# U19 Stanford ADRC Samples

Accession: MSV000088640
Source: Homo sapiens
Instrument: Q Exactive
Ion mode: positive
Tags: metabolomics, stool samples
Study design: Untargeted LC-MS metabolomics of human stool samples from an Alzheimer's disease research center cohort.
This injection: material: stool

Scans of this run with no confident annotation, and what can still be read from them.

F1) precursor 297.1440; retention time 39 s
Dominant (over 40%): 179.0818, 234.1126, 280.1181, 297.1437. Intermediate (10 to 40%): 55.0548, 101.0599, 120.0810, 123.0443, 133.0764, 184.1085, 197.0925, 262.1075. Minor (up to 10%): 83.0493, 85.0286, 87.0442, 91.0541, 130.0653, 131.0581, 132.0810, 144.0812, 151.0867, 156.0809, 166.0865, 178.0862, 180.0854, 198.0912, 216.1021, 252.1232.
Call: Mass differences fit NH3 to 280.1181, H2O + NH3 to 262.1075, CH3NO to 252.1232. Candidate ion formulas, none certain: C14H21N2O5+, score 0.82. Under C14H21N2O5+: main product ions: 280.1181 C14H18NO5+, 262.1075 C14H16NO4+, 252.1232 C13H18NO4+, 234.1126 C13H16NO3+, 216.1021 C13H14NO2+, 198.0912 C13H12NO+, 197.0925 C9H13N2O3+, 179.0818 C9H11N2O2+, 178.0862 C10H12NO2+, 166.0865 C9H12NO2+, 156.0809 C11H10N+, 151.0867 C8H11N2O+, 144.0812 C10H10N+, 133.0764 C8H9N2+, 132.0810 C9H10N+, 130.0653 C9H8N+, 123.0443 C7H7O2+, 120.0810 C8H10N+, 101.0599 C5H9O2+, 91.0541 C7H7+, 87.0442 C4H7O2+, 85.0286 C4H5O2+, 83.0493 C5H7O+, 55.0548 C4H7+. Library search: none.

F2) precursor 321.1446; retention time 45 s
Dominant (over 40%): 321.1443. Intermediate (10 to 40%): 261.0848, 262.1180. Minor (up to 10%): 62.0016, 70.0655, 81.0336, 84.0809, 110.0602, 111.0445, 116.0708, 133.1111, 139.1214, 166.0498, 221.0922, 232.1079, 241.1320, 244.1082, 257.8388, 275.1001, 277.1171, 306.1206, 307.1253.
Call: By mass alone: 116.0708 C5H10NO2+, 111.0445 C6H7O2+, 110.0602 C6H8NO+, 84.0809 C5H10N+, 81.0336 C5H5O+, 70.0655 C4H8N+. Formula: undetermined. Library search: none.

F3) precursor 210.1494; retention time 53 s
Dominant (over 40%): 210.1493 [C12H20NO2+ precursor]. Intermediate (10 to 40%): 70.0655 [C4H8N+], 110.0602 [C6H8NO+], 135.0807 [C9H11O+ (C3H9NO lost)], 149.0600, 167.0705. Minor (up to 10%): 72.0811 [C4H10N+], 84.0446 [C4H6NO+], 87.0442 [C4H7O2+], 93.0700 [C7H9+], 100.0758 [C5H10NO+], 101.0599 [C5H9O2+], 105.0337 [C7H5O+], 109.0763, 121.0650 [C8H9O+ (C4H11NO lost)], 126.1028, 133.1016 [C10H13+ (C2H7NO2 lost)], 134.0967 [C9H12N+ (C3H8O2 lost)], 138.0917 [C8H12NO+ (C4H8O lost)], 166.0864 [C9H12NO2+ (C3H8 lost)], 175.1122 [C12H15O+ (H2O + NH3 lost)], 181.0864, 183.0770, 183.1133, 184.0973, 192.1023, 192.1388 [C12H18NO+ (H2O lost)], 194.1177 [C11H16NO2+ (CH4 lost)].
Call: Tentative composition C12H20NO2+.

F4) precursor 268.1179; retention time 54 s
Dominant (over 40%): 101.0599 [C5H9O2+], 150.0553 [C8H8NO2+], 268.1180 [C13H18NO5+ precursor]. Intermediate (10 to 40%): 55.0548 [C4H7+], 83.0493 [C5H7O+], 151.0867, 168.0658 [C8H10NO3+], 169.0975, 180.1020 [C10H14NO2+ (C3H4O3 lost)], 251.1392. Minor (up to 10%): 70.0655 [C4H8N+], 73.0288 [C3H5O2+], 81.0337 [C5H5O+], 86.0965 [C5H12N+], 95.0857 [C7H11+], 102.0549 [C4H8NO2+], 122.0602 [C7H8NO+], 126.0550 [C6H8NO2+], 130.0863 [C6H12NO2+], 140.0710 [C7H10NO2+], 151.0586, 152.0706 [C8H10NO2+], 211.1443, 238.1187, 249.1235, 250.1080 [C13H16NO4+ (H2O lost)], 250.1447, 251.0903.
Call: Ion C13H18NO5+, likely [M+H]+ of C13H17NO5; structure open.

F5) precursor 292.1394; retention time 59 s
Dominant (over 40%): 130.0866 [C6H12NO2+]. Intermediate (10 to 40%): 84.0809 [C5H10N+], 85.0285 [C4H5O2+], 87.0442 [C4H7O2+], 97.0285 [C5H5O2+], 100.0758 [C5H10NO+], 106.0654 [C7H8N+], 127.0392 [C6H7O3+], 145.0496 [C6H9O4+], 174.1129 [C8H16NO3+], 188.0712 [C11H10NO2+], 207.1129, 219.1608, 247.1557, 250.1288 [C10H20NO6+ (C2H2O lost)]. Minor (up to 10%): 69.0339 [C4H5O+], 72.0448 [C3H6NO+], 84.0447 [C4H6NO+], 91.8926, 116.0707 [C5H10NO2+], 126.0552 [C6H8NO2+], 131.0901, 152.0708 [C8H10NO2+], 206.0815 [C11H12NO3+ (CH10O4 lost)], 211.0970 [C11H15O4+ (CH7NO3 lost)], 239.0915 [C12H15O5+ (2 H2O + NH3 lost)], 257.1019 [C12H17O6+ (H2O + NH3 lost)], 287.7052.
Call: Ion C12H22NO7+, likely [M+H]+ of C12H21NO7; structure open.

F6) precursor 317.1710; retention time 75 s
Dominant (over 40%): 87.0442 [C4H7O2+], 155.1181 [C8H15N2O+]. Intermediate (10 to 40%): 85.0286 [C4H5O2+], 126.0916 [C7H12NO+], 127.0394 [C6H7O3+], 138.0556 [C7H8NO2+], 138.0918 [C8H12NO+]. Minor (up to 10%): 55.0548 [C4H7+], 69.0339 [C4H5O+], 83.0858 [C6H11+], 84.0810 [C5H10N+], 89.0598, 95.0857 [C7H11+], 97.0286 [C5H5O2+], 99.0443 [C5H7O2+], 114.0555, 127.0951, 145.0498 [C6H9O4+], 156.0659 [C7H10NO3+], 156.1021 [C8H14NO2+], 156.1215, 174.0760, 175.0971 [C8H15O4+], 180.1027, 181.1342, 209.1289 [C11H17N2O2+], 227.1392 [C11H19N2O3+ (C3H6O3 lost)], 273.0536.
Call: Ion C14H25N2O6+, likely [M+H]+ of C14H24N2O6; structure open.

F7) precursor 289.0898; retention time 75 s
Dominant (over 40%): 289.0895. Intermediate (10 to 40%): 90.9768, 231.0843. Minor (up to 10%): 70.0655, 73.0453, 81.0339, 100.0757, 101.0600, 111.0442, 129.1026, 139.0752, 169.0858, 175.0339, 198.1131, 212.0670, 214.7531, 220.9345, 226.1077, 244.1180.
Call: By mass alone: 111.0442 C6H7O2+, 101.0600 C5H9O2+, 100.0757 C5H10NO+, 81.0339 C5H5O+, 70.0655 C4H8N+. Formula: undetermined. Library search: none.

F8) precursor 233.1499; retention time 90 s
Dominant (over 40%): 74.0604 [C3H8NO+]. Intermediate (10 to 40%): 56.0500 [C3H6N+], 86.0966 [C5H12N+], 132.1023 [C6H14NO2+], 187.1446 [C9H19N2O2+ (CH2O2 lost)], 233.1495 [C10H21N2O4+ precursor]. Minor (up to 10%): 58.0657, 71.0495, 75.0638, 84.0446, 84.0810, 84.9598, 97.0648, 100.0760, 101.0711, 109.0649, 111.0807, 139.0757, 153.0913, 155.0705, 164.9207, 164.9302, 167.1070, 169.1340, 181.0863, 185.0812, 199.0969, 215.1394.
Call: Ion C10H21N2O4+, likely [M+H]+ of C10H20N2O4; structure open. Likely class: Carboxylic acids and derivatives.
Candidates for C10H20N2O4 [M+H]+, with the chance of each: Threonylleucine, CC(C)CC(NC(=O)C(N)C(C)O)C(=O)O (0.30); Thr-Ile, CCC(C)C(NC(=O)C(N)C(C)O)C(=O)O (0.10); something else (0.60)

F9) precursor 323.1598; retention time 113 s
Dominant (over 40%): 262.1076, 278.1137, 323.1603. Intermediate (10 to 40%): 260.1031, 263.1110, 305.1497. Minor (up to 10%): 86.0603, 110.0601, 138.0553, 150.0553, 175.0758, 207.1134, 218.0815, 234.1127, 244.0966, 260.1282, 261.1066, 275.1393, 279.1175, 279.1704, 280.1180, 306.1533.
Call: Mass differences fit H2O to 305.1497. By mass alone: 138.0553 C7H8NO2+. Formula: undetermined. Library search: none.

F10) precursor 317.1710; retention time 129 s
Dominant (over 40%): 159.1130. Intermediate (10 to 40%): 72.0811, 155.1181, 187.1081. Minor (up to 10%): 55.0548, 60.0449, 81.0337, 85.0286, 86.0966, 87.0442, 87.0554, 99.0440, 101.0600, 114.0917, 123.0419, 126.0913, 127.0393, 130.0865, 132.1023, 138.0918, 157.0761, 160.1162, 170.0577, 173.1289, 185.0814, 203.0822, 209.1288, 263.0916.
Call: Mass differences fit C6H10O5 to 155.1181. Candidate ion formulas, none certain: C14H25N2O6+, score 0.67. If right, neutral C14H24N2O6, [M+H]+. Under C14H25N2O6+: fragments: 187.1081 C8H15N2O3+, 185.0814 C9H13O4+, 173.1289 C8H17N2O2+, 159.1130 C7H15N2O2+, 155.1181 C8H15N2O+, 138.0918 C8H12NO+, 132.1023 C6H14NO2+, 127.0393 C6H7O3+, 114.0917 C6H12NO+, 87.0554 C3H7N2O+, 87.0442 C4H7O2+, 86.0966 C5H12N+, 85.0286 C4H5O2+, 72.0811 C4H10N+, 60.0449 C2H6NO+. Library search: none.

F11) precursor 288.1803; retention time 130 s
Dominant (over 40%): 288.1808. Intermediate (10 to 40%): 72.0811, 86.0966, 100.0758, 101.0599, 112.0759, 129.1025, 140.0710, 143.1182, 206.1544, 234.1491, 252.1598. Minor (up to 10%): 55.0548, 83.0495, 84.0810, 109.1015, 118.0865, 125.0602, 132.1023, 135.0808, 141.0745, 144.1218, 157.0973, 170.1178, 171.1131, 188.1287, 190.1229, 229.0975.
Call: Mass differences fit 2 H2O to 252.1598, 3 H2O to 234.1491. By mass alone: 170.1178 C9H16NO2+, 143.1182 C7H15N2O+, 140.0710 C7H10NO2+, 132.1023 C6H14NO2+, 129.1025 C6H13N2O+, 125.0602 C7H9O2+, 118.0865 C5H12NO2+, 112.0759 C6H10NO+, 109.1015 C8H13+, 101.0599 C5H9O2+, 100.0758 C5H10NO+, 86.0966 C5H12N+, 84.0810 C5H10N+, 83.0495 C5H7O+, 72.0811 C4H10N+, 55.0548 C4H7+. Formula: undetermined. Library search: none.

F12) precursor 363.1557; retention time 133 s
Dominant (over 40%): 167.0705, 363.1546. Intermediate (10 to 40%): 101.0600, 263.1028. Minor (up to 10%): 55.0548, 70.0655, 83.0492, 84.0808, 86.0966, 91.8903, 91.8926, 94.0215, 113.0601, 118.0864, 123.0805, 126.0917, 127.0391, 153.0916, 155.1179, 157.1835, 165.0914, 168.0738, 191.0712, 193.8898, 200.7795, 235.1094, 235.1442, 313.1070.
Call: Candidate ion formulas, none certain: C18H23N2O6+, score 0.64. If right, neutral C18H22N2O6, [M+H]+. Under C18H23N2O6+: assigned ions: 263.1028 C13H15N2O4+, 235.1442 C13H19N2O2+, 191.0712 C11H11O3+, 167.0705 C9H11O3+, 165.0914 C10H13O2+, 155.1179 C8H15N2O+, 153.0916 C9H13O2+, 126.0917 C7H12NO+, 123.0805 C8H11O+, 118.0864 C5H12NO2+, 113.0601 C6H9O2+, 101.0600 C5H9O2+, 86.0966 C5H12N+, 84.0808 C5H10N+, 83.0492 C5H7O+, 70.0655 C4H8N+, 55.0548 C4H7+. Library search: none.

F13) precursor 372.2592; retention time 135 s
Dominant (over 40%): 89.0598 [C4H9O2+], 133.0863 [C6H13O3+], 327.2016 [C14H31O8+ (C2H7N lost)]. Intermediate (10 to 40%): 177.1124 [C8H17O4+], 328.2050. Minor (up to 10%): 70.0655, 72.0811, 73.0287, 84.0810, 86.0966, 87.0443 [C4H7O2+], 90.0631, 99.0443, 101.0599, 103.0390, 107.0704, 116.0707, 130.0867, 131.0704, 134.0896, 178.1158, 210.1129, 221.1385, 239.1494 [C10H23O6+], 274.1189, 283.1755 [C12H27O7+ (C4H11NO lost)], 327.1725, 372.2597 [C16H38NO8+ precursor].
Call: Ion C16H38NO8+, likely [M+NH4]+ of C16H34O8; structure open.
Candidates for C16H34O8 [M+NH4]+, with the chance of each: CCOCCOCCOCCOCCOCCOCCOCCO (0.30); CCC(O)COCCOCCOCCOCCOCCOCCO (0.05); something else (0.65)

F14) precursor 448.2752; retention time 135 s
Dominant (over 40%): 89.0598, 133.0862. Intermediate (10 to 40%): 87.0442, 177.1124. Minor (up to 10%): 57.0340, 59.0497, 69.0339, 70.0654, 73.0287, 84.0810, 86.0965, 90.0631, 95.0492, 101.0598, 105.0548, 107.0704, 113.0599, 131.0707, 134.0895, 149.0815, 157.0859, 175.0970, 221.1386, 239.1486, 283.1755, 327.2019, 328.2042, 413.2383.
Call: By mass alone: 133.0862 C6H13O3+, 113.0599 C6H9O2+, 89.0598 C4H9O2+, 87.0442 C4H7O2+, 70.0654 C4H8N+, 69.0339 C4H5O+. Formula: undetermined. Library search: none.

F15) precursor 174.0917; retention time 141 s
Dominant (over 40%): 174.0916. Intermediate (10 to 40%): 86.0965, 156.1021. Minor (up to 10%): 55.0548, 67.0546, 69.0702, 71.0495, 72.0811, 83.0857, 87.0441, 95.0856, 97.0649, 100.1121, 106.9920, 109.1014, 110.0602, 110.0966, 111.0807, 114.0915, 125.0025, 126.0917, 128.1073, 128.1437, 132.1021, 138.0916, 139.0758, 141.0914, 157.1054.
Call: By mass alone: 100.1121 C6H14N+, 95.0856 C7H11+. Formula: undetermined. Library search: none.

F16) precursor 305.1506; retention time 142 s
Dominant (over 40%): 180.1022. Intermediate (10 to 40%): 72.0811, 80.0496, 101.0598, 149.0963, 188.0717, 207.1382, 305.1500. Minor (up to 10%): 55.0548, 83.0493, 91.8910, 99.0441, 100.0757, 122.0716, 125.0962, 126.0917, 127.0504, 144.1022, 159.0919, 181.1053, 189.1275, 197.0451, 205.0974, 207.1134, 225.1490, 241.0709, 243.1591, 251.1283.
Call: Candidate ion formulas, none certain: C16H21N2O4+, score 0.85. If right, neutral C16H20N2O4, [M+H]+. Under C16H21N2O4+: assigned ions: 251.1283 C14H19O4+, 207.1382 C13H19O2+, 207.1134 C11H15N2O2+, 205.0974 C11H13N2O2+, 188.0717 C11H10NO2+, 180.1022 C10H14NO2+, 159.0919 C10H11N2+, 149.0963 C10H13O+, 144.1022 C7H14NO2+, 126.0917 C7H12NO+, 125.0962 C8H13O+, 101.0598 C5H9O2+, 99.0441 C5H7O2+, 83.0493 C5H7O+, 80.0496 C5H6N+, 72.0811 C4H10N+, 55.0548 C4H7+. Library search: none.

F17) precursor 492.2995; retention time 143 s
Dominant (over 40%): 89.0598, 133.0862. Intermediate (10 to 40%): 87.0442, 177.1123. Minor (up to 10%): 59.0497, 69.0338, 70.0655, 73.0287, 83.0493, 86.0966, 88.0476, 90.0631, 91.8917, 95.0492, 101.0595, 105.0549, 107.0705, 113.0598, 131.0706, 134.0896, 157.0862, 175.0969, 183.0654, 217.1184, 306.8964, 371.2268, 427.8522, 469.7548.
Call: Candidate ion formulas, none certain: C24H46NO7S+, score 0.70. Under C24H46NO7S+: peaks explained: 131.0706 C6H11O3+, 113.0598 C6H9O2+, 87.0442 C4H7O2+, 69.0338 C4H5O+. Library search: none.

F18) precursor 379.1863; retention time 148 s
Dominant (over 40%): 72.0811 [C4H10N+], 379.1872 [C19H27N2O6+ precursor]. Intermediate (10 to 40%): 55.0547 [C4H7+], 120.0811 [C8H10N+], 127.0506 [C5H7N2O2+], 166.0866 [C9H12NO2+], 169.0971 [C8H13N2O2+], 186.1242, 215.1026 [C9H15N2O4+], 218.0816 [C12H12NO3+], 261.1237 [C14H17N2O3+], 318.1339 [C17H20NO5+ (C2H7NO lost)]. Minor (up to 10%): 70.0655 [C4H8N+], 86.0966 [C5H12N+], 91.8917, 101.0599 [C5H9O2+], 119.0859 [C9H11+], 141.1029 [C7H13N2O+], 168.0633, 177.0664 [C9H9N2O2+], 178.0696, 187.1084 [C8H15N2O3+], 235.1427, 268.1267, 278.1217, 281.1135 [C13H17N2O5+ (C6H10O lost)], 319.1373, 361.1769 [C19H25N2O5+ (H2O lost)].
Call: Tentative composition C19H27N2O6+.

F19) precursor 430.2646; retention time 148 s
Dominant (over 40%): 89.0598 [C4H9O2+], 133.0863 [C6H13O3+]. Intermediate (10 to 40%): 177.1124 [C8H17O4+]. Minor (up to 10%): 73.0651, 86.0966, 87.0442 [C4H7O2+], 103.0391 [C4H7O3+], 107.0704, 115.0756, 131.0706, 221.1386, 415.2540.
Call: Ion C18H40NO10+, likely [M+NH4]+ of C18H36O10; structure open.
